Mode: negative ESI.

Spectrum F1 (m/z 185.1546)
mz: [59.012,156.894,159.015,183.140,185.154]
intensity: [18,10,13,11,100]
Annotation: Likely formula C11H22O2 ([M-H]-, ion C11H21O2-). The spectrum may be mixed. Retention 2.8 min. Collision energy 24.

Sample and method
Organism: Homo sapiens
Instrument: Thermo Q Exactive Orbitrap
Sample metadata: material: cultured cells; genotype: IFITM3 overexpression; strain: K562; chromatography: Reversed phase; ACQUITY UPLC HSS T3 (150 x 2.1mm,1.8um); group: K562 Oe-IFITM3
Title: IFN-inducible phospholipid levels govern endosomal antiviral immunity
